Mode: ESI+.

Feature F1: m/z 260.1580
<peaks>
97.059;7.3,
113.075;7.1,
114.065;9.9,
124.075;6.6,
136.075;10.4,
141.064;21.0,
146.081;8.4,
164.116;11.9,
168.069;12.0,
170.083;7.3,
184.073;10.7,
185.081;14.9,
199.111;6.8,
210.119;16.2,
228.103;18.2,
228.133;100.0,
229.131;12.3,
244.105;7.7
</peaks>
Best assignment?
Precursor loses CH4O to 228.133. Low-mass fragments fit 146.081 C6H12NO3+, 114.065 C4H8N3O+. No formula scored well. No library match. Elutes at 0.5 min.

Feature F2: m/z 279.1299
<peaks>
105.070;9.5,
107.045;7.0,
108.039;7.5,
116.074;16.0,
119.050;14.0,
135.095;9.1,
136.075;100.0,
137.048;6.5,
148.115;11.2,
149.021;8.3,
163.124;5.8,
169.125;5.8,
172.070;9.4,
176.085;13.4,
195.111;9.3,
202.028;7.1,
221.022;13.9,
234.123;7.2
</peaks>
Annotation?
C14H19N2O4+; most likely C14H18N2O4 as [M+H]+. No structure assigned. A better scan would help confirm this. Elutes at 0.7 min.
Candidates for C14H18N2O4 [M+H]+, with the chance of each: tyrosyl-proline, NC(Cc1ccc(O)cc1)C(=O)N1CCCC1C(=O)O (13%) | other (87%)
Peak assignments: m/z 195.111 C10H15N2O2+ loss of C4H4O2 | m/z 163.124 C10H15N2+ | m/z 136.075 C8H10NO+ | m/z 119.050 C8H7O+ | m/z 107.045 C2H7N2O3+ | m/z 105.070 C8H9+

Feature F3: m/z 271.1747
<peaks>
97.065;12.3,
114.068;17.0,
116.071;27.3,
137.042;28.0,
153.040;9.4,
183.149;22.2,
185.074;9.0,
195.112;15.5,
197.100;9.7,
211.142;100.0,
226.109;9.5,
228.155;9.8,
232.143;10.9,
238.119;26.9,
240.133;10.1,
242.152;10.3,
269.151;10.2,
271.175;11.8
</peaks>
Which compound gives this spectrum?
Precursor loses CH5N to 240.133. Low-mass fragments fit 116.071 C5H10NO2+. Formula candidates: C12H23N4O3+ (score 0.41, explains 51%). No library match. Elutes at 0.9 min.

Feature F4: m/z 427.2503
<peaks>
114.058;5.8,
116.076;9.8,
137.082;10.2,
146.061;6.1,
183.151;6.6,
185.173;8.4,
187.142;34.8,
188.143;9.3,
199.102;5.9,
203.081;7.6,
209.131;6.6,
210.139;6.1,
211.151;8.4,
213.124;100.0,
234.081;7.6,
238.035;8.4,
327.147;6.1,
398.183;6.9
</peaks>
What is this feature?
C20H35N4O6+; most likely C20H34N4O6 as [M+H]+. No structure assigned. A better scan would help confirm this. Elutes at 2.2 min.
Candidates for C20H34N4O6 [M+H]+, with the chance of each: CCC(C)C(NC(=O)C1CCCN1)C(=O)N1CCCC1C(=O)NC(C(=O)O)C(C)O (in silico) (10%) | CC(C)CC(NC(=O)C1CCCN1)C(=O)N1CCCC1C(=O)NC(C(=O)O)C(C)O (in silico) (4%) | other (86%)
Peak assignments: m/z 213.124 C10H17N2O3+ | m/z 209.131 C16H17+ | m/z 203.081 C11H11N2O2+ | m/z 199.102 C4H15N4O5+ | m/z 187.142 C9H19N2O2+ | m/z 146.061 C9H8NO+

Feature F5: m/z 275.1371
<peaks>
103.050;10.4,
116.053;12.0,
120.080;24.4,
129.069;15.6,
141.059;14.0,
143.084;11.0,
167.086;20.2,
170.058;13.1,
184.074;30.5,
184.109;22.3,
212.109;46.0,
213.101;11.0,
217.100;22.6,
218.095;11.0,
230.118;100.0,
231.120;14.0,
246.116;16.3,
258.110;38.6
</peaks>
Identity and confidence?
Precursor loses NH3 to 258.110, C3H9NO2 to 184.074. Low-mass fragments fit 120.080 C8H10N+. Possible markers: 120.080 (phenylalanine immonium). No formula scored well. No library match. Elutes at 2.3 min.

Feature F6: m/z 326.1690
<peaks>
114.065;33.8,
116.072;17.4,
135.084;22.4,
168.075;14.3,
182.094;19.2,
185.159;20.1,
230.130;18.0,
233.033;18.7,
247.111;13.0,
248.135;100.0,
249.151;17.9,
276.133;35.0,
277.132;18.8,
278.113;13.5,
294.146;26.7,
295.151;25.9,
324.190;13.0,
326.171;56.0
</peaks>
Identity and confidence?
Formula candidates: C15H24N3O5+ (score 0.51, explains 61%). If right, neutral C15H23N3O5, [M+H]+. Assuming C15H24N3O5+: fragment formulas: 294.146 C14H20N3O4+, 278.113 C13H16N3O4+, 276.133 C14H18N3O3+, 230.130 C13H16N3O+, 182.094 C13H12N+, 168.075 C7H10N3O2+, 114.065 C4H8N3O+. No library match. Elutes at 2.4 min.

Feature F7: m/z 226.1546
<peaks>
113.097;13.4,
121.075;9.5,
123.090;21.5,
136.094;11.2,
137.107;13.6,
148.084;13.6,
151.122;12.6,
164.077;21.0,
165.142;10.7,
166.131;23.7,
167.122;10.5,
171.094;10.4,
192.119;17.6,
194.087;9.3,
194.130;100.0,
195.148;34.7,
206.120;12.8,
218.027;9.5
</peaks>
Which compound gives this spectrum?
Precursor loses CH4O to 194.130, C2H5NO2 to 151.122. No formula scored well. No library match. Elutes at 2.5 min.

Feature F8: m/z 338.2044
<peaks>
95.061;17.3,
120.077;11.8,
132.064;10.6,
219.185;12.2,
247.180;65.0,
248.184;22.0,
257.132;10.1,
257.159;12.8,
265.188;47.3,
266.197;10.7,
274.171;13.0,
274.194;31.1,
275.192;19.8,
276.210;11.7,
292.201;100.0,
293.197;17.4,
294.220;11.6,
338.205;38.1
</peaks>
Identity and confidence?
Precursor loses CH2O2 to 292.201. Low-mass fragments fit 132.064 C5H10NO3+, 95.061 C5H7N2+. Formula candidates: C17H28N3O4+ (score 0.27, explains 58%). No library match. Elutes at 2.5 min.

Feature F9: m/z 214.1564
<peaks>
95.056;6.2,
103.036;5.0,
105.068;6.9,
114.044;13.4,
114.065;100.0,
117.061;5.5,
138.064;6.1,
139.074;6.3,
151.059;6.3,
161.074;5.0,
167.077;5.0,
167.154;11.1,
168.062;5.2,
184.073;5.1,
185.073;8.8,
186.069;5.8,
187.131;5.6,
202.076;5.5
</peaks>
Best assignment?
Low-mass fragments fit 167.154 C10H19N2+. No formula scored well. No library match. Elutes at 2.5 min.

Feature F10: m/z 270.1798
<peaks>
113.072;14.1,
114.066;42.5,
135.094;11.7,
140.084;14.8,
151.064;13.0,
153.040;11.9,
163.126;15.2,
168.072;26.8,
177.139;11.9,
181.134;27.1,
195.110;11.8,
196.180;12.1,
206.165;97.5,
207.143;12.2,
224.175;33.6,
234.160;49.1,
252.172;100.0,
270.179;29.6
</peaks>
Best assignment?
C13H24N3O3+; most likely C13H23N3O3 as [M+H]+. No structure assigned. Elutes at 2.6 min.
Peak assignments: m/z 270.179 precursor | m/z 234.160 C13H20N3O+ loss of 2 H2O | m/z 224.175 C12H22N3O+ loss of CH2O2 | m/z 206.165 C12H20N3+ loss of CH2O2 + H2O | m/z 196.180 C11H22N3+ loss of C2H2O3 | m/z 181.134 C10H17N2O+ loss of C3H7NO2 | m/z 177.139 C11H17N2+ loss of C2H7NO3 | m/z 114.066 C4H8N3O+ | m/z 113.072 C5H9N2O+

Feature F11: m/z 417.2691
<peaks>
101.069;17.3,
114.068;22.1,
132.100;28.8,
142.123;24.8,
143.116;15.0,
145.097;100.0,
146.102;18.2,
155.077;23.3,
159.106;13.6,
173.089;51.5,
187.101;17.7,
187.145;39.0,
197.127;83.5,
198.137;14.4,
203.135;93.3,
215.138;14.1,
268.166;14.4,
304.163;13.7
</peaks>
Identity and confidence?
Low-mass fragments fit 101.069 C4H9N2O+. No formula scored well. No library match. Elutes at 2.8 min.

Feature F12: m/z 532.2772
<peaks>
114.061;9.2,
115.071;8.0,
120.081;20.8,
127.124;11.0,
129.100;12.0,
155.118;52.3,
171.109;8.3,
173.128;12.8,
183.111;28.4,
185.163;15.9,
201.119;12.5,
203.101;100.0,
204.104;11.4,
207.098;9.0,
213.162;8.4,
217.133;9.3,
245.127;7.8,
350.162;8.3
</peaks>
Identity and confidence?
Low-mass fragments fit 155.118 C8H15N2O+, 127.124 C7H15N2+, 120.081 C8H10N+. Possible markers: 120.081 (phenylalanine immonium). No formula scored well. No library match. Elutes at 2.8 min.

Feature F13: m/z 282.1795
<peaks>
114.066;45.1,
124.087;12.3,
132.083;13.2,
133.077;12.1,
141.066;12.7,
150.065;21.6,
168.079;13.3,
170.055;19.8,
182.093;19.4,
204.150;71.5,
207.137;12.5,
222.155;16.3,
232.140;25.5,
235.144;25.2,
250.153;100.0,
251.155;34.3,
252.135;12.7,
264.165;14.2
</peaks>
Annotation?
Ion formula probably C14H24N3O3+. A better scan would help confirm this. Elutes at 2.9 min.
Peak assignments: m/z 252.135 C12H18N3O3+ loss of C2H6 | m/z 250.153 C13H20N3O2+ loss of CH4O | m/z 235.144 C13H19N2O2+ loss of CH5NO | m/z 207.137 C13H19O2+ loss of CH5N3O | m/z 204.150 C12H18N3+ loss of C2H6O3 | m/z 170.055 C6H8N3O3+ | m/z 168.079 C12H10N+ | m/z 150.065 C7H8N3O+ | m/z 141.066 C6H9N2O2+ | m/z 133.077 C8H9N2+ | m/z 124.087 C6H10N3+ | m/z 114.066 C4H8N3O+

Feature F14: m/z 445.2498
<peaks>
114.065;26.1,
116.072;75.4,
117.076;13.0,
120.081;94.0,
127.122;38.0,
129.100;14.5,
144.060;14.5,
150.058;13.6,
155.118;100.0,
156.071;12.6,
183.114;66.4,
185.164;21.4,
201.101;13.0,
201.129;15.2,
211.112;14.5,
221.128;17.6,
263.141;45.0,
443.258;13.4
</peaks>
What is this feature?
Low-mass fragments fit 127.122 C7H15N2+, 120.081 C8H10N+, 114.065 C4H8N3O+. Possible markers: 120.081 (phenylalanine immonium). No formula scored well. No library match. Elutes at 3.0 min.

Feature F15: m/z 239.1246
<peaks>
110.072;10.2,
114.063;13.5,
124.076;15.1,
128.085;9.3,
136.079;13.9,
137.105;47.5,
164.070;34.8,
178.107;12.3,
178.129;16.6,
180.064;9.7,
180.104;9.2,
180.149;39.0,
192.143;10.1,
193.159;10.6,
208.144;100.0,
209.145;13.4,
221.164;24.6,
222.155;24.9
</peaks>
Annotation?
No formula scored well. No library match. Elutes at 3.2 min.

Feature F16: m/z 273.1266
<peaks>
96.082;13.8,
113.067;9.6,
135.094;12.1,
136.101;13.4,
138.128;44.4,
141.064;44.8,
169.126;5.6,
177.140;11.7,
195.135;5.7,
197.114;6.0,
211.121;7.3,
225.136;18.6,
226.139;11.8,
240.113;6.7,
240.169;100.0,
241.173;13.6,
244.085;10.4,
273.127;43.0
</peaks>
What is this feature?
Low-mass fragments fit 138.128 C9H16N+, 96.082 C6H10N+. No formula scored well. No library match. Elutes at 3.4 min.

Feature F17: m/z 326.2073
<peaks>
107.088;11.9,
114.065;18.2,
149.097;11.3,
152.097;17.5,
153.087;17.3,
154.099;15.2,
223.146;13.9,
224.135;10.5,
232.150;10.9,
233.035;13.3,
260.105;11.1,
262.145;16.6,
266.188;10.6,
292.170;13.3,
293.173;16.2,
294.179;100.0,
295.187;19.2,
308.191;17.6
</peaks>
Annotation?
Precursor loses CH4O to 294.179, C2H4O2 to 266.188. No formula scored well. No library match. Elutes at 3.5 min.

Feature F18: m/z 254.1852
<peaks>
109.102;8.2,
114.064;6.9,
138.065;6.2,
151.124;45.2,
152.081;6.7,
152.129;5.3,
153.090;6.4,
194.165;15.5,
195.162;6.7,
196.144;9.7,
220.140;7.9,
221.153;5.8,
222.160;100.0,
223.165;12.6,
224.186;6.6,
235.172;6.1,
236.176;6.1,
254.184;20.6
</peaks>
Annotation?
C13H24N3O2+; most likely C13H23N3O2 as [M+H]+. No structure assigned. Elutes at 3.5 min.
Peak assignments: m/z 254.184 precursor | m/z 236.176 C13H22N3O+ loss of H2O | m/z 222.160 C12H20N3O+ loss of CH4O | m/z 196.144 C10H18N3O+ loss of C3H6O | m/z 194.165 C11H20N3+ loss of C2H4O2 | m/z 153.090 C9H13O2+ | m/z 152.081 C7H10N3O+ | m/z 151.124 C9H15N2+ | m/z 138.065 C6H8N3O+ | m/z 109.102 C8H13+

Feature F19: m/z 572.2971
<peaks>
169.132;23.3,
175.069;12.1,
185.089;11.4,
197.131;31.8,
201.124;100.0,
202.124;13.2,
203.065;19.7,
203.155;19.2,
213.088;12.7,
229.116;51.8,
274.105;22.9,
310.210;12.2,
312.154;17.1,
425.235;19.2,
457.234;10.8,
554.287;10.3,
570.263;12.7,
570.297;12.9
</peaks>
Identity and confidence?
Precursor loses H2O to 554.287. No formula scored well. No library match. Elutes at 3.5 min.

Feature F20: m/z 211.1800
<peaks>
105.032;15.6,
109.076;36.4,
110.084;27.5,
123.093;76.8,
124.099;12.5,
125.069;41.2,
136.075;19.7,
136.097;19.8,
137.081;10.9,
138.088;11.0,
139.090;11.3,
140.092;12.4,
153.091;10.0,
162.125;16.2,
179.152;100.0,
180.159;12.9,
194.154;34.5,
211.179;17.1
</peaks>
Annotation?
Ion formula probably C12H23N2O+. Elutes at 3.6 min.
Peak assignments: m/z 211.179 precursor | m/z 194.154 C12H20NO+ loss of NH3 | m/z 179.152 C11H19N2+ loss of CH4O | m/z 123.093 C7H11N2+ loss of C5H12O | m/z 109.076 C6H9N2+ | m/z 105.032 C7H5O+

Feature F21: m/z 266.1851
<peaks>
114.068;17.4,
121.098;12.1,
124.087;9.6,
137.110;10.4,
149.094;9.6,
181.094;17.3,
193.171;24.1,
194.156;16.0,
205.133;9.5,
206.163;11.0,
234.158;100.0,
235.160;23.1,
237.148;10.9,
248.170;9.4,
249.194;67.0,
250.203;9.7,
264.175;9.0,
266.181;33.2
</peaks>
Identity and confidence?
Precursor loses CH4O to 234.158, C2H4O2 to 206.163. No formula scored well. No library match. Elutes at 3.6 min.

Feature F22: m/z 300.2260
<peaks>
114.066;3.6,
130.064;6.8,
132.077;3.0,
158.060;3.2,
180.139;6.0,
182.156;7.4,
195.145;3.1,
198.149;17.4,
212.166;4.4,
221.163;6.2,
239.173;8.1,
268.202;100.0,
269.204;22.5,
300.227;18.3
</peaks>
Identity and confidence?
Formula candidates: C15H30N3O3+ (score 0.23, explains 67%). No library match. Elutes at 3.6 min.

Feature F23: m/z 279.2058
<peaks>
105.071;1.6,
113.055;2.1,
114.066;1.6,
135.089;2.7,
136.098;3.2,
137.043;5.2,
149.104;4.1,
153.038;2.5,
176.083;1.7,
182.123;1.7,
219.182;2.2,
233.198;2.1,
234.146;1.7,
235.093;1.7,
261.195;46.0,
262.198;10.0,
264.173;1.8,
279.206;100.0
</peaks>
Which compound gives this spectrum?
C16H27N2O2+; most likely C16H26N2O2 as [M+H]+. No structure assigned. Elutes at 3.6 min.
Peak assignments: m/z 279.206 precursor | m/z 261.195 C16H25N2O+ loss of H2O

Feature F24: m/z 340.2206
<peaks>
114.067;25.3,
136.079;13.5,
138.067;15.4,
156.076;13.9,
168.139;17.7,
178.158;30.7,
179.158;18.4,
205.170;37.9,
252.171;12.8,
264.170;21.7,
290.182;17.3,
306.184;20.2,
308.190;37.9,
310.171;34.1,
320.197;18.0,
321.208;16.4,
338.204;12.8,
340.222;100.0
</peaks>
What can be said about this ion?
Low-mass fragments fit 168.139 C10H18NO+. No formula scored well. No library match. Elutes at 3.7 min.

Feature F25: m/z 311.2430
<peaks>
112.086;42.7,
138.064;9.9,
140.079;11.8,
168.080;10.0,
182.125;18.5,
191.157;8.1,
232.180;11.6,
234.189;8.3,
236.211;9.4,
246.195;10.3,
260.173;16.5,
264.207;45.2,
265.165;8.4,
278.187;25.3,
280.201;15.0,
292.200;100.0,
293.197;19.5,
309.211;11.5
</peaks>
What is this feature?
Precursor loses CH5N to 280.201. No formula scored well. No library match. Elutes at 3.8 min.

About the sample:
Source given for the study: animalia
MS platform: maXis
Preparation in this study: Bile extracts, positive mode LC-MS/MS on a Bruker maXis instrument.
Material: intestine
Method: positive mode LC-MS/MS, maXis
Study: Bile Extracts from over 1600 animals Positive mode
